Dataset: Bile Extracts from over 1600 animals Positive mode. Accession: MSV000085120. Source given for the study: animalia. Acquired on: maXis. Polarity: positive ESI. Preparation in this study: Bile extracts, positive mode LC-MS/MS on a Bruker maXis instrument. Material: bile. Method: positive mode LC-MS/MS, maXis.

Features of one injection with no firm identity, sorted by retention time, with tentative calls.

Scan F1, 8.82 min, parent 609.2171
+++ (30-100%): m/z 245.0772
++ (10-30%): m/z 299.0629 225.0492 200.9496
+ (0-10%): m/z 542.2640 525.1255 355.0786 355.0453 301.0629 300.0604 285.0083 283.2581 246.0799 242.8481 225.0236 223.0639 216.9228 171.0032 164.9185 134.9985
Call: Reads as siloxane background ion.

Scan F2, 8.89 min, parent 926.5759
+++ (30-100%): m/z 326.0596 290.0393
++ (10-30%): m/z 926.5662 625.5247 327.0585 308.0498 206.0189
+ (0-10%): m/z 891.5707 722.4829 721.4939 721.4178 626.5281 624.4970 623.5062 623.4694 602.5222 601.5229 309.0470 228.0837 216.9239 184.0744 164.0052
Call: Ion C49H85NO13P+, likely [M+H]+ of C49H84NO13P; structure open. This scan alone may not settle the call.
Peak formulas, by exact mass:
- 926.5662 precursor
- 626.5281 C37H73NO4P+
- 602.5222 C35H73NO4P+
Ranked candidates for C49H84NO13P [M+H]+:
- CCC=CCC=CCC=CCC=CCC=CCC=CCCC(=O)OC(COC(=O)CCCCCCCCCCCCCCC)COP(=O)(O)OCCNCC1(O)OCC(O)C(O)C1O 0.35
- something else 0.65

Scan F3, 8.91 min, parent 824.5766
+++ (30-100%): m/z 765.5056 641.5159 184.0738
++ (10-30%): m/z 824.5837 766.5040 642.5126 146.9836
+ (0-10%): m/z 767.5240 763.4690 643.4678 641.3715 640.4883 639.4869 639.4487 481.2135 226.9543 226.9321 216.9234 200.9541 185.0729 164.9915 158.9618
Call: Tentative composition C44H84NNaO9P+.
Peak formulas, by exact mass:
- 824.5837 precursor
- 767.5240 C41H77NaO9P+ (loss of C3H7N)
- 766.5040 C40H74NNaO9P+ (loss of C4H10)
- 765.5056 C41H75NaO9P+ (loss of C3H9N)
- 226.9543 C2H5NaO9P+
- 200.9541 C4H3NaO6P+
- 146.9836 C4H4O4P+

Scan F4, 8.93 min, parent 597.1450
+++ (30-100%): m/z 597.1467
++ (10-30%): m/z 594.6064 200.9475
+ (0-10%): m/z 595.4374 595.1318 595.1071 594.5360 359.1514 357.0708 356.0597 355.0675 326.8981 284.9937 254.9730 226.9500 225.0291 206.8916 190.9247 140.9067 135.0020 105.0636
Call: Reads as siloxane background ion. This scan alone may not settle the call.

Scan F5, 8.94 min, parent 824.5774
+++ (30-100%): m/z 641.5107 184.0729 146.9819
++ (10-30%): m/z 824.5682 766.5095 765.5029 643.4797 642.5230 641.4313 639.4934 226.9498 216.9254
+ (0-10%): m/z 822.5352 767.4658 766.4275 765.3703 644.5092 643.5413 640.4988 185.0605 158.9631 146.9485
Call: Tentative composition C44H84NNaO9P+.
Peak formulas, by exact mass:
- 824.5682 precursor
- 765.5029 C41H75NaO9P+ (loss of C3H9N)
- 185.0605 C12H9O2+
- 146.9819 C2H5NaO4P+
- 146.9485 C3O5P+

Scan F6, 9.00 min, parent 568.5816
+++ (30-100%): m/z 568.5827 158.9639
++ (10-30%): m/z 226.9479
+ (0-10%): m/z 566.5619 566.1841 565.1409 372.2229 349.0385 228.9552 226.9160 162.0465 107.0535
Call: Reads as inorganic or metal-containing ion.

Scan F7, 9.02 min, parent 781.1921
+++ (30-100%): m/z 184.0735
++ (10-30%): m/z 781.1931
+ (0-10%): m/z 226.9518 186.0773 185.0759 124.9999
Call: Reads as siloxane background ion. This scan alone may not settle the call.

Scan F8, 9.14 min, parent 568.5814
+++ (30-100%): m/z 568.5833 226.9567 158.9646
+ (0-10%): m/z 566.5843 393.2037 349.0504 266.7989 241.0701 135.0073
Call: Reads as inorganic or metal-containing ion. This scan alone may not settle the call.

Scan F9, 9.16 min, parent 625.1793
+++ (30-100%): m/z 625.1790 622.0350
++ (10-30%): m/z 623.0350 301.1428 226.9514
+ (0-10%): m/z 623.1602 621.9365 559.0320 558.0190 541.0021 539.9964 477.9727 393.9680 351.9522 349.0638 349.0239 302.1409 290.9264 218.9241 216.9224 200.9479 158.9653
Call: Tentative composition C28H33O16+. This scan alone may not settle the call.

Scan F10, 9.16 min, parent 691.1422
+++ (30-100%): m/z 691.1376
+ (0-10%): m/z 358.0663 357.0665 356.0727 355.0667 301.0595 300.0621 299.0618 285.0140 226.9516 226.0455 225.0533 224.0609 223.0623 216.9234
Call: Reads as inorganic or metal-containing ion. This scan alone may not settle the call.

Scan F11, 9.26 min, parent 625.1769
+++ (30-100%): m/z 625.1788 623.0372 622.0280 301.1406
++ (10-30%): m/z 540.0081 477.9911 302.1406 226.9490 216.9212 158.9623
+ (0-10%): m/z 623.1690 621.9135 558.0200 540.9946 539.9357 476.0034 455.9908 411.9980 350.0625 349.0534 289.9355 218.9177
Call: Tentative composition C28H33O16+. This scan alone may not settle the call. Some main peaks are unassigned, so the spectrum may be mixed.

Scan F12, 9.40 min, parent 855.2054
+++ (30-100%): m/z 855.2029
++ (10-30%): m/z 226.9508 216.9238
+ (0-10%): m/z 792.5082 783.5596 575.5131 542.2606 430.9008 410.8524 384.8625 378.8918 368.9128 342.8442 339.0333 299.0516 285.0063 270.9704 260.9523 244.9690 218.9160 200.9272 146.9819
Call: Tentative composition C42H40NaO18+. This scan alone may not settle the call.

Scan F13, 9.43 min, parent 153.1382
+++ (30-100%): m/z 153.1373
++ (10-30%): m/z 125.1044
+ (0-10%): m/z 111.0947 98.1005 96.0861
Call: The ion is C9H17N2+.

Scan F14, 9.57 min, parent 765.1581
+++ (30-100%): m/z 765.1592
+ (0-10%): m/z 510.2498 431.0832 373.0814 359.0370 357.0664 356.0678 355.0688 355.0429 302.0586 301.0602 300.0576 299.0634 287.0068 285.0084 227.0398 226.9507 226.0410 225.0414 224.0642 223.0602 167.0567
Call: Reads as siloxane background ion. This scan alone may not settle the call.

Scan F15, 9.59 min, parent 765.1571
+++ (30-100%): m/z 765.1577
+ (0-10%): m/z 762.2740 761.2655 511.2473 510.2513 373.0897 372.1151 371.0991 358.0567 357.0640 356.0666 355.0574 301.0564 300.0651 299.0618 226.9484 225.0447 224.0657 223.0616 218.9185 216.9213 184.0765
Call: Reads as siloxane background ion. This scan alone may not settle the call.

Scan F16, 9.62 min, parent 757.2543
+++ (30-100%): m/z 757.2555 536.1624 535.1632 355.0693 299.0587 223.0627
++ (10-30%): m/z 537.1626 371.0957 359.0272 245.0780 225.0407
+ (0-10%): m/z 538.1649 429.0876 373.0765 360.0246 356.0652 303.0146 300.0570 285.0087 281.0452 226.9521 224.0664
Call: Reads as siloxane background ion.

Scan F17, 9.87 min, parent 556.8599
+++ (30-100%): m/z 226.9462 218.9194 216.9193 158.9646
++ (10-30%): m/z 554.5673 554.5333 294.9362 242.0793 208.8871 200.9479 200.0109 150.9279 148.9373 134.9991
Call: Reads as inorganic or metal-containing ion.

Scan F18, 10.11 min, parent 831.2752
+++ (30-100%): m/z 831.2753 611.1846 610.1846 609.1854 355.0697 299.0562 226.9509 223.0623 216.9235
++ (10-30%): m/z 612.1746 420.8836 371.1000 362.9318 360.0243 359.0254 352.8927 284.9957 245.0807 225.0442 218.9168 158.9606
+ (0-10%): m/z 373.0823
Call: Reads as siloxane background ion. This scan alone may not settle the call.

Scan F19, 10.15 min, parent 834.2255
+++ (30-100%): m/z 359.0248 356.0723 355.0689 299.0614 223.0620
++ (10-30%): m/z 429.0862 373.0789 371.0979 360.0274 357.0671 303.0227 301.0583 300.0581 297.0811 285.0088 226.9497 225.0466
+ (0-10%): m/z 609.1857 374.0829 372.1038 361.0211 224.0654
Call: Reads as siloxane background ion.

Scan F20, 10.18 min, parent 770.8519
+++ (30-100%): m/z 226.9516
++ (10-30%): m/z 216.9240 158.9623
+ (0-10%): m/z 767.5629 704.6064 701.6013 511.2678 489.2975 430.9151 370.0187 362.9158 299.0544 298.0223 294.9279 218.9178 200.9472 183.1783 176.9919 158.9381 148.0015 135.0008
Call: Probably not a sample metabolite as such: salt cluster ion, C11H7O18F6Na10+. This scan alone may not settle the call.

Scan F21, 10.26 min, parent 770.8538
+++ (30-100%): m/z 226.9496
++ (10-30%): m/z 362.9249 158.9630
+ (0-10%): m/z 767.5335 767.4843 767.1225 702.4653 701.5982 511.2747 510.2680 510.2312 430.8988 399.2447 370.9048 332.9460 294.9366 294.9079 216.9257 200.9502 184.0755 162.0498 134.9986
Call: Probably not a sample metabolite as such: salt cluster ion, C11H7O18F6Na10+.

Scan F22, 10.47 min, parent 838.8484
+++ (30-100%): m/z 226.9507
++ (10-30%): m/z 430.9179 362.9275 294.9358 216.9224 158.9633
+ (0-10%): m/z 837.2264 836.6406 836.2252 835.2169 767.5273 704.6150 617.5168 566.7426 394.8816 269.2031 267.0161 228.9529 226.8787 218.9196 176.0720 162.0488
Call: Probably not a sample metabolite as such: salt cluster ion, C12H8O20F6Na11+.
